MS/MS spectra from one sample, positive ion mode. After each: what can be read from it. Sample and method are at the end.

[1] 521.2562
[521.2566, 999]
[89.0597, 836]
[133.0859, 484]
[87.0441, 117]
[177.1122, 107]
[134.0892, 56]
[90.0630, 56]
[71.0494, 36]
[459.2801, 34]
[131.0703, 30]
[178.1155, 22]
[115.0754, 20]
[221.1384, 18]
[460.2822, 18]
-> C22H42NaO12+; most likely C22H42O12 as [M+Na]+. No structure assigned. This ion alone may not settle the call. Estimated probability 0.85. Observed at 161 s.
Peak formulas, by exact mass: 521.2566 = C22H42NaO12+ precursor; 177.1122 = C8H17O4+; 89.0597 = C4H9O2+; 87.0441 = C4H7O2+; 71.0494 = C4H7O+

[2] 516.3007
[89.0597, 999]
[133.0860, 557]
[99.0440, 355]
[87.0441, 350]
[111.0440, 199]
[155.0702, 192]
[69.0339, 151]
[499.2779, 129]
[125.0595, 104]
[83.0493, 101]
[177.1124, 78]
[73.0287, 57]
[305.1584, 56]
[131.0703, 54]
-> Tentative composition C22H46NO12+. Estimated probability 0.69. Observed at 161 s.
Peak formulas, by exact mass: 177.1124 = C8H17O4+; 155.0702 = C8H11O3+; 131.0703 = C6H11O3+; 125.0595 = C7H9O2+; 111.0440 = C6H7O2+; 99.0440 = C5H7O2+; 89.0597 = C4H9O2+; 87.0441 = C4H7O2+; 83.0493 = C5H7O+; 73.0287 = C3H5O2+; 69.0339 = C4H5O+
Possible structures for C22H42O12 [M+NH4]+ (probability): 28% OCCOCCOCCOCCOC1COC2C(OCCOCCOCCOCCO)COC12; 6% O=C(CCCCC(=O)OCCOCCOCCOCCO)OCCOCCOCCOCCO; 3% OCCOCCOCCOCCOCCOC1COC2C(OCCOCCOCCO)COC12 (in silico); 63% something else

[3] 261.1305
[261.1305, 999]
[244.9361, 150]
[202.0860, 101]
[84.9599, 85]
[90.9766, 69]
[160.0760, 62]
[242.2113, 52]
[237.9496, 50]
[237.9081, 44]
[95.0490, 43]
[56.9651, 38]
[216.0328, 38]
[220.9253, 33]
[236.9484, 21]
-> Ion formula C10H22NaO6+; adduct and structure open. This ion alone may not settle the call. Observed at 161 s.

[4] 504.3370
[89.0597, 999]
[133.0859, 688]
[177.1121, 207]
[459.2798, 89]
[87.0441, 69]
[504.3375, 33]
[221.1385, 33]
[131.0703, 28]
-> [M+NH4]+ of C22H46O11; best candidate, uncertain: CCOCCOCCOCCOCCOCCOCCOCCOCCOCCOCCO. Likely class: Organooxygen compounds. Estimated probability 0.64. Observed at 162 s.
Peak formulas, by exact mass: 504.3375 = C22H50NO11+ precursor; 459.2798 = C20H43O11+; 177.1121 = C8H17O4+; 89.0597 = C4H9O2+; 87.0441 = C4H7O2+
Possible structures for C22H46O11 [M+NH4]+ (probability): 64% CCOCCOCCOCCOCCOCCOCCOCCOCCOCCOCCO; 3% OCCOCCOCCOCCOCCCCOCCOCCOCCOCCOCCO; 33% something else

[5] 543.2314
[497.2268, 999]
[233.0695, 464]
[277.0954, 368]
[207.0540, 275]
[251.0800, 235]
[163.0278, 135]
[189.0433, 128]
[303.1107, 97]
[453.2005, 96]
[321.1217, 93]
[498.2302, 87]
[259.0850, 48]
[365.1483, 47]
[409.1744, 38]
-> Tentative composition C26H36N2NaO9+. This ion alone may not settle the call. Estimated probability 0.73. Observed at 162 s.
Peak formulas, by exact mass: 497.2268 = C25H34N2NaO7+; 365.1483 = C19H22N2NaO4+; 321.1217 = C17H18N2NaO3+; 303.1107 = C17H16N2NaO2+; 277.0954 = C15H14N2NaO2+; 259.0850 = C15H12N2NaO+; 251.0800 = C13H12N2NaO2+; 233.0695 = C13H10N2NaO+

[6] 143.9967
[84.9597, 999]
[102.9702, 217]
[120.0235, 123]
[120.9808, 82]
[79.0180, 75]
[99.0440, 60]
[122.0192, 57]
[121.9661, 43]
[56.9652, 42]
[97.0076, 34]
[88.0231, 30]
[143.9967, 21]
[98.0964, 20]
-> Likely inorganic or metal-containing ion. Estimated probability 0.80. Observed at 164 s.

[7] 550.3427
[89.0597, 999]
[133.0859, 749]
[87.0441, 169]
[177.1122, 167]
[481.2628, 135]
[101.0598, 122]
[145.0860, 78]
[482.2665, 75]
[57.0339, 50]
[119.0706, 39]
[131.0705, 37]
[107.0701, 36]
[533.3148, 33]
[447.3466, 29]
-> Tentatively OCCOCCOCCOCC(COCCOCCO)(COCCOCCO)COCCOCCO or a related isomer (C23H48O13, [M+NH4]+). Estimated probability 0.51. Observed at 165 s.
Peak formulas, by exact mass: 177.1122 = C8H17O4+; 145.0860 = C7H13O3+; 101.0598 = C5H9O2+; 89.0597 = C4H9O2+; 87.0441 = C4H7O2+; 57.0339 = C3H5O+

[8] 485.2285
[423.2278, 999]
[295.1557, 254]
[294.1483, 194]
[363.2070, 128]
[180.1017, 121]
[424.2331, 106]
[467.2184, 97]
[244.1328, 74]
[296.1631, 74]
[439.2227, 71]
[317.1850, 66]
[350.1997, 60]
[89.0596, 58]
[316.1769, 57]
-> Tentative formulas, best first: C26H33N2O7+ (91% of fragment height). The first would be C26H32N2O7 as [M+H]+. If C26H33N2O7+: fragments: 467.2184 C26H31N2O6+, 439.2227 C25H31N2O5+, 423.2278 C25H31N2O4+, 363.2070 C23H27N2O2+, 317.1850 C18H25N2O3+, 316.1769 C15H26NO6+, 296.1631 C19H22NO2+, 294.1483 C19H20NO2+, 244.1328 C15H18NO2+, 180.1017 C10H14NO2+. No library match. Observed at 166 s.

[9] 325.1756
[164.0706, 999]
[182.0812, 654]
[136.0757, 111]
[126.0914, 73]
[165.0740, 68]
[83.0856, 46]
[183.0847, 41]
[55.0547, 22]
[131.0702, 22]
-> Ion formula C16H25N2O5+; adduct and structure open. A better scan would help confirm this. Estimated probability 0.93. Observed at 167 s.
Peak formulas, by exact mass: 182.0812 = C9H12NO3+; 164.0706 = C9H10NO2+; 136.0757 = C8H10NO+; 126.0914 = C7H12NO+; 83.0856 = C6H11+

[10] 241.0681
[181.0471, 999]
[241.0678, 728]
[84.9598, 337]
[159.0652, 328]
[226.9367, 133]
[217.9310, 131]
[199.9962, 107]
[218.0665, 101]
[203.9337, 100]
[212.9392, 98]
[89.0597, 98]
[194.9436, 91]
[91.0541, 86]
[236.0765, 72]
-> [M+Na]+ of C9H14O6; best candidate, uncertain: triacetin, CC(=O)OCC(COC(C)=O)OC(C)=O. Estimated probability 0.57. Observed at 168 s.
Peak formulas, by exact mass: 241.0678 = C9H14NaO6+ precursor; 181.0471 = C7H10NaO4+; 159.0652 = C7H11O4+; 91.0541 = C7H7+; 89.0597 = C4H9O2+
Possible structures for C9H14O6 [M+Na]+ (probability): 57% triacetin, CC(=O)OCC(COC(C)=O)OC(C)=O; 8% dimethyl 3-acetyloxypentanedioate, COC(=O)CC(CC(=O)OC)OC(C)=O; 35% something else

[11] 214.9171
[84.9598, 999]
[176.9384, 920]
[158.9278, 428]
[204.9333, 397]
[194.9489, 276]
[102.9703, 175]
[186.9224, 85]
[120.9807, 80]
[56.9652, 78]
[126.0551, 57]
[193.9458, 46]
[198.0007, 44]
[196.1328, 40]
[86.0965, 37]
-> Likely inorganic or metal-containing ion. Estimated probability 0.80. Observed at 171 s.

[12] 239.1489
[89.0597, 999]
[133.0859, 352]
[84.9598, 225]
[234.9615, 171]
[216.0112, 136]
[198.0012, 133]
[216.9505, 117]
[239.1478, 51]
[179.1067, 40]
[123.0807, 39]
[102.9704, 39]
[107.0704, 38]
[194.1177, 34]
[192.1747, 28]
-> Likely pentaethylene glycol, OCCOCCOCCOCCOCCO (C10H22O6, [M+H]+). Likely class: Organooxygen compounds. Estimated probability 0.86. Observed at 172 s.
Peak formulas, by exact mass: 239.1478 = C10H23O6+ precursor; 89.0597 = C4H9O2+ (piece *CCOCCO)
Possible structures for C10H22O6 [M+H]+ (probability): 86% pentaethylene glycol, OCCOCCOCCOCCOCCO; 14% something else

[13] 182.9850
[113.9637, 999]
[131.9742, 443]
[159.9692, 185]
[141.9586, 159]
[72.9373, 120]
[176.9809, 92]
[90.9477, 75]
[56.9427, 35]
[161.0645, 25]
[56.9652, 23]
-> Likely inorganic or metal-containing ion. Estimated probability 0.80. Observed at 172 s.

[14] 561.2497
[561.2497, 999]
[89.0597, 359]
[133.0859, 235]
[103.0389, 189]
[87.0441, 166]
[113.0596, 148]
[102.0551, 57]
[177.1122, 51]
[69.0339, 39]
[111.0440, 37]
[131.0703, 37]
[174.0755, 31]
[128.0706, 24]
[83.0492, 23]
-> Tentative formulas, best first: C21H41N2O15+ (95% of fragment height). If C21H41N2O15+: fragments: 177.1122 C8H17O4+, 174.0755 C7H12NO4+, 131.0703 C6H11O3+, 128.0706 C6H10NO2+, 113.0596 C6H9O2+, 111.0440 C6H7O2+, 103.0389 C4H7O3+, 102.0551 C4H8NO2+, 89.0597 C4H9O2+, 87.0441 C4H7O2+, 83.0492 C5H7O+, 69.0339 C4H5O+. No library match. Observed at 173 s.

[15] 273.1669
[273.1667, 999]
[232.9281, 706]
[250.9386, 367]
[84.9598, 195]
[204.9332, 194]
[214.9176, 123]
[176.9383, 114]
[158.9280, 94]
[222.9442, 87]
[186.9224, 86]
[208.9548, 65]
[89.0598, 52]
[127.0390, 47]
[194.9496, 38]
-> Likely inorganic or metal-containing ion. Estimated probability 0.80. Observed at 174 s.

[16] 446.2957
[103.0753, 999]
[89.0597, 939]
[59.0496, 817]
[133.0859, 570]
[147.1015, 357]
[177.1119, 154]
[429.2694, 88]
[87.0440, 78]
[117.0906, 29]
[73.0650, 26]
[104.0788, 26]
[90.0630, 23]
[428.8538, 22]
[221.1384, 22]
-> Likely nonaethylene glycol monomethyl ether, COCCOCCOCCOCCOCCOCCOCCOCCOCCO (C19H40O10, [M+NH4]+). Likely class: Organooxygen compounds. Estimated probability 0.74. Observed at 174 s.
Peak formulas, by exact mass: 429.2694 = C19H41O10+; 177.1119 = C8H17O4+; 147.1015 = C7H15O3+ (piece *CCOCCOCCOC); 103.0753 = C5H11O2+ (piece *CCOCCOC); 89.0597 = C4H9O2+; 87.0440 = C4H7O2+; 59.0496 = C3H7O+
Possible structures for C19H40O10 [M+NH4]+ (probability): 74% nonaethylene glycol monomethyl ether, COCCOCCOCCOCCOCCOCCOCCOCCOCCO; 26% something else

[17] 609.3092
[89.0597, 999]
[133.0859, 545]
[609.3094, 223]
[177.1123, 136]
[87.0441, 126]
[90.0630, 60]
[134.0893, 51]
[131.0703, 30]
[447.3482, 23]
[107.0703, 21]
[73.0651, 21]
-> C26H50NaO14+; most likely C26H50O14 as [M+Na]+. No structure assigned. This ion alone may not settle the call. Estimated probability 0.79. Observed at 175 s.
Peak formulas, by exact mass: 609.3094 = C26H50NaO14+ precursor; 177.1123 = C8H17O4+; 89.0597 = C4H9O2+; 87.0441 = C4H7O2+

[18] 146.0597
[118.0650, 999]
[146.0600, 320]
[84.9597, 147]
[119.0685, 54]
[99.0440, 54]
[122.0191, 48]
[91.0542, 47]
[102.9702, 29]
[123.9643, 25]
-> Ion formula C9H8NO+; adduct and structure open. A better scan would help confirm this. Estimated probability 0.98. Observed at 175 s.
Peak formulas, by exact mass: 146.0600 = C9H8NO+ precursor; 118.0650 = C8H8N+; 91.0542 = C7H7+

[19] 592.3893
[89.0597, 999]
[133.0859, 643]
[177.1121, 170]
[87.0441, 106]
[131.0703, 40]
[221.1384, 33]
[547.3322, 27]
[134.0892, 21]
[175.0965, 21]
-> C26H58NO13+; most likely C26H54O13 as [M+NH4]+. No structure assigned. Likely class: Organooxygen compounds. Estimated probability 0.77. Observed at 175 s.
Peak formulas, by exact mass: 177.1121 = C8H17O4+; 89.0597 = C4H9O2+; 87.0441 = C4H7O2+
Possible structures for C26H54O13 [M+NH4]+ (probability): 43% CCOCCOCCOCCOCCOCCOCCOCCOCCOCCOCCOCCOCCO; 5% OCCOCCOCCOCCOCCOCCCCOCCOCCOCCOCCOCCOCCO; 52% something else

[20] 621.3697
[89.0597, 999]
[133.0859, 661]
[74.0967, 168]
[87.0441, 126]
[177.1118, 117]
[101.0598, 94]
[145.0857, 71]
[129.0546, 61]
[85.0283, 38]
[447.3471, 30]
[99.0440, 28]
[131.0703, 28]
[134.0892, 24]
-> Tentative composition C27H57O15+. Estimated probability 0.89. Observed at 176 s.
Peak formulas, by exact mass: 177.1118 = C8H17O4+; 145.0857 = C7H13O3+; 129.0546 = C6H9O3+; 101.0598 = C5H9O2+; 89.0597 = C4H9O2+; 87.0441 = C4H7O2+

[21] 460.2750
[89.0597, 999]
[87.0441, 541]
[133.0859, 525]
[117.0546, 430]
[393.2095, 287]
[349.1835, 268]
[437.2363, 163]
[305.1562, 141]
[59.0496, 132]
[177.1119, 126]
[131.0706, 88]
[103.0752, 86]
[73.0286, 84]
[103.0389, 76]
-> Tentatively COC(=O)COCCOCCOCCOCCOCCOCCOCCOCCO or a related isomer (C19H38O11, [M+NH4]+). Estimated probability 0.51. Observed at 177 s.
Peak formulas, by exact mass: 177.1119 = C8H17O4+; 131.0706 = C6H11O3+; 117.0546 = C5H9O3+; 103.0752 = C5H11O2+; 103.0389 = C4H7O3+; 89.0597 = C4H9O2+; 87.0441 = C4H7O2+; 73.0286 = C3H5O2+; 59.0496 = C3H7O+
Possible structures for C19H38O11 [M+NH4]+ (probability): 38% COC(=O)COCCOCCOCCOCCOCCOCCOCCOCCO; 17% O=C(O)CCOCCOCCOCCOCCOCCOCCOCCOCCO; 45% something else

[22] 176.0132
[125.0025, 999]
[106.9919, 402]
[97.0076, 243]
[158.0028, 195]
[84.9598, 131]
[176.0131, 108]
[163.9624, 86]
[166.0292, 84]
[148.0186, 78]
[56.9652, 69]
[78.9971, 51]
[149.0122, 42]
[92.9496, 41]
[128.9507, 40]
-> Likely calcium adduct ion: CaC6H6N3O+. Estimated probability 0.83. Observed at 178 s.

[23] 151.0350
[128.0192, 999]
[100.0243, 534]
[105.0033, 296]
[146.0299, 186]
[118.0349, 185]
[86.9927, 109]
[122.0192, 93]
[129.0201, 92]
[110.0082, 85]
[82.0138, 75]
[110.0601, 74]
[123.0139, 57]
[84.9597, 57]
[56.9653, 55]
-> Likely magnesium adduct ion: MgC5H7N2O2+. A better scan would help confirm this. Estimated probability 0.77. Observed at 180 s.

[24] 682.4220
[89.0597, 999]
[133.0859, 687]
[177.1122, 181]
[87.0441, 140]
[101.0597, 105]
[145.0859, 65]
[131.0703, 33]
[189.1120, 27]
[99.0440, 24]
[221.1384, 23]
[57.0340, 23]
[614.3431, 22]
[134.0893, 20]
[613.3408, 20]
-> C29H64NO16+; most likely C29H60O16 as [M+NH4]+. No structure assigned. Estimated probability 0.79. Observed at 180 s.
Peak formulas, by exact mass: 177.1122 = C8H17O4+; 145.0859 = C7H13O3+; 101.0597 = C5H9O2+; 89.0597 = C4H9O2+; 87.0441 = C4H7O2+
Possible structures for C29H60O16 [M+NH4]+ (probability): 9% OCCOCCOCCOCCOCCOCCOCCOCC(O)COCCOCCOCCOCCOCCOCCO (in silico); 5% COC(O)COCCOCCOCCOCCOCCOCCOCCOCCOCCOCCOCCOCCOCCO; 3% OCCOCCOCCOCCOCCOCCOCC(O)CC(O)COCCOCCOCCOCCOCCOCCO (in silico); 83% something else

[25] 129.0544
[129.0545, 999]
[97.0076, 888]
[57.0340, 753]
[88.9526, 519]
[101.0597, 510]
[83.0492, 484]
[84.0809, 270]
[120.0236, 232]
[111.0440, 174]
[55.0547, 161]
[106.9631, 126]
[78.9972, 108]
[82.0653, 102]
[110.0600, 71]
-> Precursor loses H2O to 111.0440, CO to 101.0597, CH2O2 to 83.0492, C2H2O3 to 55.0547. By mass alone: 111.0440 C6H7O2+, 101.0597 C5H9O2+, 83.0492 C5H7O+, 57.0340 C3H5O+, 55.0547 C4H7+. Formula: undetermined. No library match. Observed at 181 s.

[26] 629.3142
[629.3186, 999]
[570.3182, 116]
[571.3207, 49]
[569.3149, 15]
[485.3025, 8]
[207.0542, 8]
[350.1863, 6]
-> Tentative composition C26H52NaO15+. The selected precursor is its M+2 isotope peak. Observed at 182 s.

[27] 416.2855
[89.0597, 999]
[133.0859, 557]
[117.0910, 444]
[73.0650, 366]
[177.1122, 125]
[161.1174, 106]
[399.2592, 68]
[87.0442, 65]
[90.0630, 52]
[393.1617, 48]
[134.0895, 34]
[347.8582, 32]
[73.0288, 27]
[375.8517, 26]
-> Likely 3,6,9,12,15,18,21,24-octaoxahexacosan-1-ol, CCOCCOCCOCCOCCOCCOCCOCCOCCO (C18H38O9, [M+NH4]+). Likely class: Organooxygen compounds. Estimated probability 0.74. Observed at 182 s.
Peak formulas, by exact mass: 399.2592 = C18H39O9+; 177.1122 = C8H17O4+; 161.1174 = C8H17O3+ (piece *CCOCCOCCOCC); 117.0910 = C6H13O2+ (piece *CCOCCOCC); 89.0597 = C4H9O2+; 87.0442 = C4H7O2+; 73.0650 = C4H9O+ (piece *CCOCC)
Possible structures for C18H38O9 [M+NH4]+ (probability): 74% 3,6,9,12,15,18,21,24-octaoxahexacosan-1-ol, CCOCCOCCOCCOCCOCCOCCOCCOCCO; 26% something else

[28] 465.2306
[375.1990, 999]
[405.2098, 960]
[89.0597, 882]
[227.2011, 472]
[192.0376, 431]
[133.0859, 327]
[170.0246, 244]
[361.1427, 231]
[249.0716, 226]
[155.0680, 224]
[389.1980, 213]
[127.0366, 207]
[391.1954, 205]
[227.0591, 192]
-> C19H38NaO11+; most likely C19H38O11 as [M+Na]+. No structure assigned. This ion alone may not settle the call. Estimated probability 0.77. Observed at 183 s.
Peak formulas, by exact mass: 405.2098 = C17H34NaO9+; 375.1990 = C16H32NaO8+; 227.2011 = C14H27O2+; 155.0680 = C6H12NaO3+; 127.0366 = C4H8NaO3+; 89.0597 = C4H9O2+

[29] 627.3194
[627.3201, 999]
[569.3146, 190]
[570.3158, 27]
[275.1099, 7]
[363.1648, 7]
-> Tentative composition C26H52NaO15+. A better scan would help confirm this. Estimated probability 0.69. Observed at 183 s.

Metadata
Organism or sample type: Homo sapiens
MS platform: Q Exactive
Study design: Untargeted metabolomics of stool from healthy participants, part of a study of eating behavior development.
Method: C18 RP-UHPLC, Q Exactive, positive mode
Material: stool
Clinical group: healthy
Extract: ethanol-water (9:1)
Data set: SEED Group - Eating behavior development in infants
